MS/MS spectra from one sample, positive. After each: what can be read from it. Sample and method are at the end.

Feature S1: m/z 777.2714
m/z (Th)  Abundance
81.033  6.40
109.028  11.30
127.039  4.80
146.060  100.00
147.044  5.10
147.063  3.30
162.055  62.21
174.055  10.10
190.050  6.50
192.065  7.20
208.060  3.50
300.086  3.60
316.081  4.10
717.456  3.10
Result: Low-mass fragments fit 109.028 C6H5O2+, 81.033 C5H5O+. No formula scored well. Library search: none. CE 27.5.

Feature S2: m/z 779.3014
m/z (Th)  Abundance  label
89.038  7.50  C7H5+
117.033  31.10  C8H5O+
134.036  2.20
135.044  2.40
145.028  85.79  C9H5O2+
146.031  2.10
149.059  11.60  C9H9O2+
177.054  100.00  C10H9O3+
178.058  2.50
248.128  2.80
265.154  12.60  C14H21N2O3+
291.134  2.10
441.201  14.70  C24H29N2O6+
603.252  3.60
Result: Likely formula C40H46N2O14 ([M+H]+, ion C40H47N2O14+). CE 27.5.

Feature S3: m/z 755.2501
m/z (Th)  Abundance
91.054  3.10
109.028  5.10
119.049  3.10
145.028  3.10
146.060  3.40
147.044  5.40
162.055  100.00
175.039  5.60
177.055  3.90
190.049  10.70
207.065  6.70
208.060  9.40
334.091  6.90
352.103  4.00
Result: Low-mass fragments fit 109.028 C6H5O2+. Candidate ion formulas, none certain: C33H43N2O18+ 0.28. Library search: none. CE 27.5.

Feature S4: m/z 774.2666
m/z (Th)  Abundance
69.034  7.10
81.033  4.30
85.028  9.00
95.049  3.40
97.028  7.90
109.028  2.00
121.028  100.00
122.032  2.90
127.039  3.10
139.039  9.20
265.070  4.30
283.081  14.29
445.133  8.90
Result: Low-mass fragments fit 139.039 C7H7O3+, 97.028 C5H5O2+, 85.028 C4H5O2+, 69.034 C4H5O+. No formula scored well. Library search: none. CE 27.5.

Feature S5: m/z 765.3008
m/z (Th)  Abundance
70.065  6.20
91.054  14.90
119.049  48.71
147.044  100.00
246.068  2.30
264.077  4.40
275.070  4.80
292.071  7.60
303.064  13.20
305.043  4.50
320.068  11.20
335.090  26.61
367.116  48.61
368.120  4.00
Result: Low-mass fragments fit 91.054 C7H7+, 70.065 C4H8N+. No formula scored well. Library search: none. CE 27.5.

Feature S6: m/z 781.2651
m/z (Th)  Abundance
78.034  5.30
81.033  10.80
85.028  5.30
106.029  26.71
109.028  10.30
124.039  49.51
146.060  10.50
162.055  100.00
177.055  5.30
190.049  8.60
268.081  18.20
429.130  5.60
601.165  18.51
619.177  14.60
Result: Low-mass fragments fit 124.039 C6H6NO2+, 109.028 C6H5O2+, 85.028 C4H5O2+, 81.033 C5H5O+, 78.034 C5H4N+. No formula scored well. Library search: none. CE 27.5.

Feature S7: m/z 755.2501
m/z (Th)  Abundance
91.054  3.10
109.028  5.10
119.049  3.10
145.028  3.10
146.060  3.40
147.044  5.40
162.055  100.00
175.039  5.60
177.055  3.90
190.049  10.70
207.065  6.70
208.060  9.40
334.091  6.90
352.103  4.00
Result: Low-mass fragments fit 109.028 C6H5O2+. Candidate ion formulas, none certain: C33H43N2O18+ 0.28. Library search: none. CE 27.5.

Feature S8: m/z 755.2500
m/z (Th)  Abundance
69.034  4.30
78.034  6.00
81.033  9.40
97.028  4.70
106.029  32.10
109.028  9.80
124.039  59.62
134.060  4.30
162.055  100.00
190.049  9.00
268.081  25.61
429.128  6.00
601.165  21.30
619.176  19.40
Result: Low-mass fragments fit 124.039 C6H6NO2+, 109.028 C6H5O2+, 81.033 C5H5O+, 78.034 C5H4N+. No formula scored well. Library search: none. CE 27.5.

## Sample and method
Study organism: Zea mays
Instrument: Q Exactive
Study: Reference metabolome of Zea mays, several tissues, redundant spectra removed
